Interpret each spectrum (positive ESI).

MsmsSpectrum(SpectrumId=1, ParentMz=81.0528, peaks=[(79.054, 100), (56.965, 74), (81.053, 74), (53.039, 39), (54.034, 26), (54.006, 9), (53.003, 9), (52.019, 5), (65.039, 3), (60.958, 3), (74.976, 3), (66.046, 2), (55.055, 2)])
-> Not annotated. tR 581 s.

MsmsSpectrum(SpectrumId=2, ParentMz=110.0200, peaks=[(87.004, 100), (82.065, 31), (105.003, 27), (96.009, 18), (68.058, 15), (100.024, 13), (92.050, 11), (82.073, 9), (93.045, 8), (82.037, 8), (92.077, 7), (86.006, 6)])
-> Reads as magnesium adduct ion (MgC2H4N3O+). A better scan would help confirm this. Confidence 0.90. tR 581 s.

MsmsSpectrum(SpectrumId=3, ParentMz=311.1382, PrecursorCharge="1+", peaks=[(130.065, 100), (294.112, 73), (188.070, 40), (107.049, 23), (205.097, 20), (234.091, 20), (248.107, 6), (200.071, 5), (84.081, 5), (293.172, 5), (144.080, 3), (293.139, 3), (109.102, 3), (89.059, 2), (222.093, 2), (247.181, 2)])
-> Tentatively O=C(O)C(Cc1c[nH]c2ccccc12)NCc1ccc(O)cc1 or a related isomer (C18H18N2O3, [M+H]+). Confidence 0.52. tR 579 s.
Annotated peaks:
294.112: C18H16NO3+ (NH3 lost)
248.107: C17H14NO+ (CH5NO2 lost)
234.091: C16H12NO+ (C2H7NO2 lost)
205.097: C11H13N2O2+ (C7H6O lost)
200.071: C12H10NO2+ (C6H9NO lost)
188.070: C11H10NO2+ (C7H9NO lost)
130.065: C9H8N+ (C9H11NO3 lost)
107.049: C7H7O+
84.081: C5H10N+
Ranked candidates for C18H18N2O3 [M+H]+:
0.31 O=C(O)C(Cc1c[nH]c2ccccc12)NCc1ccc(O)cc1
0.69 none of these

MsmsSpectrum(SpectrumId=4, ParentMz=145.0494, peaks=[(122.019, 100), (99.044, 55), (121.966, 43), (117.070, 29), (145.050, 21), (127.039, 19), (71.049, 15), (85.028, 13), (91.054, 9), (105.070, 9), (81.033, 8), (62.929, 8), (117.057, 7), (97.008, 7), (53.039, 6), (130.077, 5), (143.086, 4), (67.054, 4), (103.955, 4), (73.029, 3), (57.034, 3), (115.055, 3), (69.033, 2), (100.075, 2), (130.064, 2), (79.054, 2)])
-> Composition C6H9O4+; not identified further. tR 587 s.

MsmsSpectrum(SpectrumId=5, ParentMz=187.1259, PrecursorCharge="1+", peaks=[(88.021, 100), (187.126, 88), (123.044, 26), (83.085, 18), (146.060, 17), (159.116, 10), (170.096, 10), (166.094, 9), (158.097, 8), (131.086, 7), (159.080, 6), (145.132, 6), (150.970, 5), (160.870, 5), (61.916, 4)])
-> [M+H]+ of C9H18N2S, probably 3-cyclohexyl-1,1-dimethylthiourea, CN(C)C(=S)NC1CCCCC1. A better scan would help confirm this. Confidence 0.71. tR 578 s.
Annotated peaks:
187.126: C9H19N2S+ precursor
88.021: C3H6NS+ (C6H13N lost)
83.085: C6H11+ (piece *C1CCCCC1)
Ranked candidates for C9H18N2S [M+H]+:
0.71 3-cyclohexyl-1,1-dimethylthiourea, CN(C)C(=S)NC1CCCCC1
0.29 none of these

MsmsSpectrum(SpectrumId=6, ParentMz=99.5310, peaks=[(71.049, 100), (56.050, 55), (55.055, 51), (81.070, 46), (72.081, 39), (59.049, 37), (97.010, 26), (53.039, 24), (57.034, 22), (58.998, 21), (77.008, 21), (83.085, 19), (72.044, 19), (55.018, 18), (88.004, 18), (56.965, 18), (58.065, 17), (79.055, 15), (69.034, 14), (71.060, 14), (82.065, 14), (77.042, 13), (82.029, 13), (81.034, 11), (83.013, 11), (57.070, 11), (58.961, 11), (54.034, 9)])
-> Not annotated. tR 584 s.

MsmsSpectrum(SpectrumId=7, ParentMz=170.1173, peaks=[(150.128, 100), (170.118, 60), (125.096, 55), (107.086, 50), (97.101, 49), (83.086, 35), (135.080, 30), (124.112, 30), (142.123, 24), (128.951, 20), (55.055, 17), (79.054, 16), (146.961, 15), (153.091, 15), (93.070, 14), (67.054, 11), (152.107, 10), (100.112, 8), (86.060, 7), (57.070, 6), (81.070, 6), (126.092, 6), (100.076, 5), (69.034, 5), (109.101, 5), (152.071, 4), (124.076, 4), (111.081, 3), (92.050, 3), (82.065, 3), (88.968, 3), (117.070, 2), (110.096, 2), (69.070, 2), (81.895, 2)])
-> Composition C9H16NO2+; not identified further. Confidence 1.00. tR 584 s.
Annotated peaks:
170.118: C9H16NO2+ precursor
153.091: C9H13O2+ (NH3 lost)
152.107: C9H14NO+ (H2O lost)
142.123: C8H16NO+ (CO lost)
135.080: C9H11O+ (H2O + NH3 lost)
126.092: C7H12NO+ (C2H4O lost)
125.096: C8H13O+ (CH3NO lost)
124.112: C8H14N+ (CH2O2 lost)
124.076: C7H10NO+ (C2H6O lost)
109.101: C8H13+ (CH3NO2 lost)
107.086: C8H11+ (CH5NO2 lost)
100.112: C6H14N+ (C3H2O2 lost)
100.076: C5H10NO+ (C4H6O lost)
97.101: C7H13+ (C2H3NO2 lost)
93.070: C7H9+ (C2H7NO2 lost)
86.060: C4H8NO+ (C5H8O lost)
83.086: C6H11+ (C3H5NO2 lost)
81.070: C6H9+ (C3H7NO2 lost)
79.054: C6H7+ (C3H9NO2 lost)
69.034: C4H5O+ (C5H11NO lost)
67.054: C5H7+ (C4H9NO2 lost)
57.070: C4H9+ (C5H7NO2 lost)
55.055: C4H7+ (C5H9NO2 lost)
Ranked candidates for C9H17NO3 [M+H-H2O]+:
0.10 9-amino-9-oxononanoic acid, NC(=O)CCCCCCCC(=O)O
0.90 none of these

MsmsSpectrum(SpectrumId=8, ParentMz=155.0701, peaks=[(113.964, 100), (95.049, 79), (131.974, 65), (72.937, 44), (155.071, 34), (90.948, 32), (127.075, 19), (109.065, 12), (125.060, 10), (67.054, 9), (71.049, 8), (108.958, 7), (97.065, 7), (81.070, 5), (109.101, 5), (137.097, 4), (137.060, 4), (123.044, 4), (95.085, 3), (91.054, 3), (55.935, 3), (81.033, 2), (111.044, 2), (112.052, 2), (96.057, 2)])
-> Composition C8H11O3+; not identified further. Some main peaks are unassigned, so the spectrum may be mixed. tR 582 s.

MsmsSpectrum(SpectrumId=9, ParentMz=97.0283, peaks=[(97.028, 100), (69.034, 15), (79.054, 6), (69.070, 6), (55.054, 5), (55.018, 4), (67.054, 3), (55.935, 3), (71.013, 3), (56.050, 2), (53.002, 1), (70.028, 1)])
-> Ion C5H5O2+, likely [M+H]+ of C5H4O2; structure open. tR 576 s.

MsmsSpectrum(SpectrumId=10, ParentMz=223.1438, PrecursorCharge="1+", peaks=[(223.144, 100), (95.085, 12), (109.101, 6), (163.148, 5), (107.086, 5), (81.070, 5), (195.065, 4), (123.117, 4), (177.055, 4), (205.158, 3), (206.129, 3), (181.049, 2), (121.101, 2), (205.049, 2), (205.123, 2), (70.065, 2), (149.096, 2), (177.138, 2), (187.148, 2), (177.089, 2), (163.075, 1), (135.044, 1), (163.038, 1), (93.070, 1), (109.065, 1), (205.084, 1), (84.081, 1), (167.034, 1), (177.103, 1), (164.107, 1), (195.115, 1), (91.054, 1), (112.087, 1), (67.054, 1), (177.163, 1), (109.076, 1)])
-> Tentative composition C12H19N2O2+. Confidence 0.63. tR 580 s.
Annotated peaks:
223.144: C12H19N2O2+ precursor
177.138: C11H17N2+ (CH2O2 lost)
164.107: C10H14NO+ (C2H5NO lost)
163.075: C10H11O2+ (C2H8N2 lost)
149.096: C10H13O+ (C2H6N2O lost)
135.044: C8H7O2+ (C4H12N2 lost)
123.117: C9H15+ (C3H4N2O2 lost)
121.101: C9H13+ (C3H6N2O2 lost)
109.101: C8H13+ (C4H6N2O2 lost)
109.076: C6H9N2+ (C6H10O2 lost)
109.065: C7H9O+ (C5H10N2O lost)
107.086: C8H11+ (C4H8N2O2 lost)
95.085: C7H11+ (C5H8N2O2 lost)
93.070: C7H9+ (C5H10N2O2 lost)
91.054: C7H7+ (C5H12N2O2 lost)
84.081: C5H10N+ (C7H9NO2 lost)
81.070: C6H9+ (C6H10N2O2 lost)
70.065: C4H8N+ (C8H11NO2 lost)
67.054: C5H7+ (C7H12N2O2 lost)

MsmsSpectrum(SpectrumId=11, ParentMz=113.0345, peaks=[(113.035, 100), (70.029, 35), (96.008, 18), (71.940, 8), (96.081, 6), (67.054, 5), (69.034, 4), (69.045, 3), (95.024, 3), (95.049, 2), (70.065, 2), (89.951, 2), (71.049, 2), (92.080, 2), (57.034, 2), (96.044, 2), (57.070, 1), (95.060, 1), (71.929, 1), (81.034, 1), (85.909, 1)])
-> Tentatively Uracil, O=c1cc[nH]c(=O)[nH]1 (C4H4N2O2, [M+H]+). Confidence 0.63. tR 588 s.
Annotated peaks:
113.035: C4H5N2O2+ precursor
96.008: C4H2NO2+ (NH3 lost)
95.024: C4H3N2O+ (H2O lost)
70.029: C3H4NO+ (HNCO lost)
69.045: C3H5N2+ (CO2 lost)
57.034: C3H5O+ (CN2O lost)
Ranked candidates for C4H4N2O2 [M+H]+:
0.63 Uracil, O=c1cc[nH]c(=O)[nH]1
0.37 none of these

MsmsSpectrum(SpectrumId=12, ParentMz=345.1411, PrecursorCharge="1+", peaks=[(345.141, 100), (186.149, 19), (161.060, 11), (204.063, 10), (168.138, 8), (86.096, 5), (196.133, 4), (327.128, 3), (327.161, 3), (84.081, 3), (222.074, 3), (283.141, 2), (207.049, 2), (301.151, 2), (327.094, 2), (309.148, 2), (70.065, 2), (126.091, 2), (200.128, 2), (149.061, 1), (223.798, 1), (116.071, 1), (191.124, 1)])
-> Tentative composition C16H22N2NaO5+. This ion alone may not settle the call. Confidence 0.51. tR 578 s.
Annotated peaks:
345.141: C16H22N2NaO5+ precursor
301.151: C15H22N2NaO3+ (CO2 lost)
283.141: C15H20N2NaO2+ (CH2O3 lost)
222.074: C9H13NNaO4+ (C7H9NO lost)
204.063: C9H11NNaO3+ (C7H11NO2 lost)
200.128: C10H18NO3+ (C6H4NNaO2 lost)
196.133: C11H18NO2+ (C5H4NNaO3 lost)
186.149: C10H20NO2+ (C6H2NNaO3 lost)
168.138: C10H18NO+ (C6H4NNaO4 lost)
161.060: C10H9O2+ (C6H13N2NaO3 lost)
149.061: C9H9O2+ (C7H13N2NaO3 lost)
126.091: C7H12NO+
116.071: C5H10NO2+
86.096: C5H12N+
84.081: C5H10N+
70.065: C4H8N+

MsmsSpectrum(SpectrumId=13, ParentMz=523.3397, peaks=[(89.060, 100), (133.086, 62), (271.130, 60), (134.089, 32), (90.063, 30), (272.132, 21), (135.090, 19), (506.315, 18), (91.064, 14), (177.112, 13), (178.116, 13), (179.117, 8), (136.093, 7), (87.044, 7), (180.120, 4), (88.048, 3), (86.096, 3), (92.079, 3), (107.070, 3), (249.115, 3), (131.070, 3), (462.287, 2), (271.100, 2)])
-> Small ions: 133.086 C6H13O3+, 89.060 C4H9O2+, 87.044 C4H7O2+. Commonly read as 133.086 (polyethylene glycol unit), 89.060 (polyethylene glycol unit), though other structures fit. tR 585 s.

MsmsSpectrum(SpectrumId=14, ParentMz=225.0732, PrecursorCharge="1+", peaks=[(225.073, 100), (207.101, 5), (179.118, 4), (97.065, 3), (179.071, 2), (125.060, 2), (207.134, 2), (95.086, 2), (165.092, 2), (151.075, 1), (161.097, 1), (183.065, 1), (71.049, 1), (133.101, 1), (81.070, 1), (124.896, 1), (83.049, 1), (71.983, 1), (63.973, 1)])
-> Tentative composition C9H14NaO5+. This spectrum alone may not be enough to confirm it. tR 577 s.

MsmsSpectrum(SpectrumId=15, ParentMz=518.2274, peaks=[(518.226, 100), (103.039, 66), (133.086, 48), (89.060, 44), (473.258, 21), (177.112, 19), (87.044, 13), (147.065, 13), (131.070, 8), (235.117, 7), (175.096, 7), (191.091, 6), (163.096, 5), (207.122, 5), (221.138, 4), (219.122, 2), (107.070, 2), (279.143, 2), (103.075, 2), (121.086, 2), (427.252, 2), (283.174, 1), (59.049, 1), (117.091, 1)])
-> Small ions: 147.065 C6H11O4+, 133.086 C6H13O3+, 131.070 C6H11O3+, 103.039 C4H7O3+, 89.060 C4H9O2+, 87.044 C4H7O2+. Commonly read as 133.086 (polyethylene glycol unit), 89.060 (polyethylene glycol unit), though other structures fit. Tentative formulas, best first: C29H32N3O6+ 0.10. tR 579 s.

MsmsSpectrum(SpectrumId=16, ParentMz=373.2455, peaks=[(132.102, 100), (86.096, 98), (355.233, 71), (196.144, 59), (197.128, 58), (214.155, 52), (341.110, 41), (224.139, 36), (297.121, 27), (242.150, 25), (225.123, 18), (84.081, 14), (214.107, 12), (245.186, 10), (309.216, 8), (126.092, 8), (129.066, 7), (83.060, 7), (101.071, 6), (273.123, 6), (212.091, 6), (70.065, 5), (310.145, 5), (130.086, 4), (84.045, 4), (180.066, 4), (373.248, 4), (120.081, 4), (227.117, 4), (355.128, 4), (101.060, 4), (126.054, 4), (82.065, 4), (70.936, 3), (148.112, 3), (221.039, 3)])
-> Tentatively Gln-Leu-Ile, CCC(C)C(NC(=O)C(CC(C)C)NC(=O)C(N)CCC(N)=O)C(=O)O or a related isomer (C17H32N4O5, [M+H]+). Confidence 0.52. tR 576 s.
Annotated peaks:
373.248: C17H33N4O5+ precursor
355.233: C17H31N4O4+ (H2O lost)
245.186: C12H25N2O3+ (C5H8N2O2 lost)
242.150: C11H20N3O3+ (C6H13NO2 lost)
227.117: C14H15N2O+ (C3H18N2O4 lost)
225.123: C11H17N2O3+ (C6H16N2O2 lost)
224.139: C11H18N3O2+ (C6H15NO3 lost)
214.155: C10H20N3O2+ (C7H13NO3 lost)
214.107: C10H16NO4+ (C7H17N3O lost)
212.091: C10H14NO4+ (C7H19N3O lost)
197.128: C10H17N2O2+ (C7H16N2O3 lost)
196.144: C10H18N3O+ (C7H15NO4 lost)
180.066: C9H10NO3+ (C8H23N3O2 lost)
132.102: C6H14NO2+
130.086: C6H12NO2+
129.066: C5H9N2O2+
126.092: C7H12NO+
120.081: C8H10N+
101.071: C4H9N2O+
101.060: C5H9O2+
86.096: C5H12N+
84.081: C5H10N+
84.045: C4H6NO+
83.060: C4H7N2+
70.065: C4H8N+
Ranked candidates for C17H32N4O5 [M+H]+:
0.13 Gln-Ile-Leu, CCC(C)C(NC(=O)C(N)CCC(N)=O)C(=O)NC(CC(C)C)C(=O)O
0.12 Gln-Leu-Leu, CC(C)CC(NC(=O)C(CC(C)C)NC(=O)C(N)CCC(N)=O)C(=O)O
0.08 Gln-Leu-Ile, CCC(C)C(NC(=O)C(CC(C)C)NC(=O)C(N)CCC(N)=O)C(=O)O
0.06 Gln-Ile-Ile, CCC(C)C(NC(=O)C(NC(=O)C(N)CCC(N)=O)C(C)CC)C(=O)O
0.61 none of these

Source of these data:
Species: Homo sapiens
Sample: material: stool; extract: wet; treatment: vegan diet; method: LC-MS/MS positive, data-dependent MS2 setting IE1
Project: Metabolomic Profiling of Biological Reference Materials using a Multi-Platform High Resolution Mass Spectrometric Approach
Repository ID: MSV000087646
